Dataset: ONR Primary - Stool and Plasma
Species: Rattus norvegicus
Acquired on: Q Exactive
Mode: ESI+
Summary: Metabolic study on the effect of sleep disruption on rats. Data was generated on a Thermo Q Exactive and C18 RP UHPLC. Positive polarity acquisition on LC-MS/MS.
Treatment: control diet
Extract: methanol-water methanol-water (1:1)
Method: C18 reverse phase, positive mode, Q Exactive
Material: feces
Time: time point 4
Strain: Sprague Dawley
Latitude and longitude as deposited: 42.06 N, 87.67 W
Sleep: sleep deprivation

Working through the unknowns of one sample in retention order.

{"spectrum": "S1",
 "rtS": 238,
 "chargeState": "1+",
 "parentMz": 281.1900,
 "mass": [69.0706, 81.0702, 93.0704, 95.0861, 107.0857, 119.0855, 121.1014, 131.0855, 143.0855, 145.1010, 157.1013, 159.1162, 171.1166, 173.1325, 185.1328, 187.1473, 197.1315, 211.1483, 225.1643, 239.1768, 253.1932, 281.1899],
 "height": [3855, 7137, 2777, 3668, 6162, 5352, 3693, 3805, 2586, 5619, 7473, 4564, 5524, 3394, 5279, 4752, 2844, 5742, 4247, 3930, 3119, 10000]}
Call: Tentative composition C20H25O+. Confidence 0.82.
Annotated peaks: 281.1899 precursor | 225.1643 C17H21+ (loss of C3H4O) | 211.1483 C16H19+ (loss of C4H6O) | 185.1328 C14H17+ (loss of C6H8O) | 173.1325 C13H17+ | 171.1166 C13H15+ | 159.1162 C12H15+ | 157.1013 C12H13+ | 145.1010 C11H13+ | 143.0855 C11H11+ | 131.0855 C10H11+ | 121.1014 C9H13+ | 119.0855 C9H11+ | 107.0857 C8H11+ | 95.0861 C7H11+ | 93.0704 C7H9+ | 81.0702 C6H9+ | 69.0706 C5H9+

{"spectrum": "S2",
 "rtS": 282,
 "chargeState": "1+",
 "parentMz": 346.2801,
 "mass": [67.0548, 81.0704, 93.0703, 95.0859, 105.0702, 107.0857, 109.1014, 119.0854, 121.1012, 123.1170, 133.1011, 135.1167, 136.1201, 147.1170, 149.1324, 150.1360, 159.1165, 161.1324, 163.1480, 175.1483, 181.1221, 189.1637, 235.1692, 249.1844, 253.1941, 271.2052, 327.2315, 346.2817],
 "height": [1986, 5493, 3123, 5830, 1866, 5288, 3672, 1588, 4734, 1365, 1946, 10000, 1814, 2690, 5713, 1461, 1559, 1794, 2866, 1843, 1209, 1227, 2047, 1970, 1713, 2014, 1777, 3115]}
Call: Fragments with one fitting formula: 135.1167 C10H15+, 133.1011 C10H13+, 123.1170 C9H15+, 121.1012 C9H13+, 119.0854 C9H11+, 109.1014 C8H13+, 107.0857 C8H11+, 105.0702 C8H9+, 95.0859 C7H11+, 93.0703 C7H9+, 81.0704 C6H9+.

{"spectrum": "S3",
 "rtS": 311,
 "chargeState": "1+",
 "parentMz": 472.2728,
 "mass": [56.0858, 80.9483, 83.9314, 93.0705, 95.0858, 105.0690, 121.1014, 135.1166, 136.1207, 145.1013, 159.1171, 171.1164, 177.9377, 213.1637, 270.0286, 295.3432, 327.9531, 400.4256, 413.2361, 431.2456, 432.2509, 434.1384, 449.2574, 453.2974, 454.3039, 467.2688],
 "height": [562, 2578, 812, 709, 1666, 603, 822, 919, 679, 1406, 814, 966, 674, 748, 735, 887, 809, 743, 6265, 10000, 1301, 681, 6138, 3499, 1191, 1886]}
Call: Fragments with one fitting formula: 159.1171 C12H15+, 145.1013 C11H13+, 135.1166 C10H15+, 121.1014 C9H13+, 95.0858 C7H11+.

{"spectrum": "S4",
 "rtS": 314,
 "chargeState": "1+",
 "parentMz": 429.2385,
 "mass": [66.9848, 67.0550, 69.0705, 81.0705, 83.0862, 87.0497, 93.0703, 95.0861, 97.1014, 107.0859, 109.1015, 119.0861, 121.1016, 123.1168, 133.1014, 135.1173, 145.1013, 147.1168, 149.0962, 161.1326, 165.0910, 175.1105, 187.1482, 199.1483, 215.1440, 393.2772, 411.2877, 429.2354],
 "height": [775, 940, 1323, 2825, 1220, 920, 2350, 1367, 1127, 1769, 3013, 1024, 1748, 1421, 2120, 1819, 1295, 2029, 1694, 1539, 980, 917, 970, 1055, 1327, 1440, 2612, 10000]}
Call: Fragments with one fitting formula: 161.1326 C12H17+, 149.0962 C10H13O+, 147.1168 C11H15+, 145.1013 C11H13+, 135.1173 C10H15+, 133.1014 C10H13+, 123.1168 C9H15+, 121.1016 C9H13+, 119.0861 C9H11+, 109.1015 C8H13+, 107.0859 C8H11+, 97.1014 C7H13+, 95.0861 C7H11+, 93.0703 C7H9+, 81.0705 C6H9+.
